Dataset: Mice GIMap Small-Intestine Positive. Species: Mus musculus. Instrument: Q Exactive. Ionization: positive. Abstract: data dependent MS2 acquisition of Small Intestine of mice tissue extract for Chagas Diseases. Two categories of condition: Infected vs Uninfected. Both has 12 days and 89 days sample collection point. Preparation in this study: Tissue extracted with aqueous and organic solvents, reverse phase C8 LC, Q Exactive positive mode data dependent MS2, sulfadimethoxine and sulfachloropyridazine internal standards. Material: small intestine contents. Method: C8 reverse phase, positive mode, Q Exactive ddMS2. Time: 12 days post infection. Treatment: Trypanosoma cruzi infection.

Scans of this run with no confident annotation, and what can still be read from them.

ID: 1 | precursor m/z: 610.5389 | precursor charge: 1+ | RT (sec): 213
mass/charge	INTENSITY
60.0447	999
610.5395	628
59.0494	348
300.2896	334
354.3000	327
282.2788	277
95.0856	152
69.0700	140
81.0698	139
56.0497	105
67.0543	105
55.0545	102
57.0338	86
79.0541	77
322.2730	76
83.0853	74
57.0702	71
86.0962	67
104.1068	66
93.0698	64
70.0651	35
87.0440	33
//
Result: Candidate ion formulas, none certain: C37H72NO5+ 0.68. Assuming C37H72NO5+: fragments: 354.3000 C21H40NO3+, 322.2730 C20H36NO2+, 300.2896 C18H38NO2+, 282.2788 C18H36NO+, 95.0856 C7H11+, 93.0698 C7H9+, 83.0853 C6H11+, 81.0698 C6H9+, 79.0541 C6H7+, 69.0700 C5H9+, 67.0543 C5H7+, 59.0494 C3H7O+, 57.0702 C4H9+, 57.0338 C3H5O+, 55.0545 C4H7+.

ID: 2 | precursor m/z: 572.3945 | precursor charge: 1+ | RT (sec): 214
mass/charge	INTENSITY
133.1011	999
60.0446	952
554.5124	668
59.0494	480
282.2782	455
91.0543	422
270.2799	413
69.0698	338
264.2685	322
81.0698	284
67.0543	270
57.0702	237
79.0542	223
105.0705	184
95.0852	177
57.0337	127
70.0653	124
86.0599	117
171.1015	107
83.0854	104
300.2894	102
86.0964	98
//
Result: Small ions: 171.1015 C9H15O3+, 133.1011 C10H13+, 95.0852 C7H11+, 91.0543 C7H7+, 86.0964 C5H12N+, 86.0599 C4H8NO+, 83.0854 C6H11+, 81.0698 C6H9+, 79.0542 C6H7+, 70.0653 C4H8N+, 69.0698 C5H9+, 67.0543 C5H7+, 60.0446 C2H6NO+, 59.0494 C3H7O+, 57.0702 C4H9+, 57.0337 C3H5O+.

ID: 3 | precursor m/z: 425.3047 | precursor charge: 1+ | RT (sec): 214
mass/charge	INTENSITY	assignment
81.0699	999	C6H9+
167.0703	799	C9H11O3+
95.0855	515	C7H11+
109.1012	300	C8H13+
93.0699	247	C7H9+
69.0700	235	C5H9+
67.0543	198	C5H7+
107.0855	193	C8H11+
121.1011	173	C9H13+
149.1325	137	C11H17+
123.1168	136	C9H15+
135.1168	122	C10H15+
79.0543	117	C6H7+
207.1015	100	C12H15O3+
55.0545	94	C4H7+
105.0700	85	C8H9+
137.1326	77	C10H17+
91.0541	67	C7H7+
57.0702	66	C4H9+
119.0854	65	C9H11+
147.1168	64	C11H15+
163.1483	61	C12H19+
//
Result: Tentatively COC1=CC(=O)C(C)=C(CC=C(C)CCC=C(C)CCC=C(C)CCC=C(C)C)C1=O or a related isomer (C28H40O3, [M+H]+). Class: Prenol lipids. Confidence 0.51.
Ranked candidates for C28H40O3 [M+H]+: 0.45 COC1=CC(=O)C(C)=C(CC=C(C)CCC=C(C)CCC=C(C)CCC=C(C)C)C1=O; 0.03 COC1=CC(=O)C(CC=C(C)CCC=C(C)CCC=C(C)CCC=C(C)C)=C(C)C1=O (in silico); 0.52 not listed
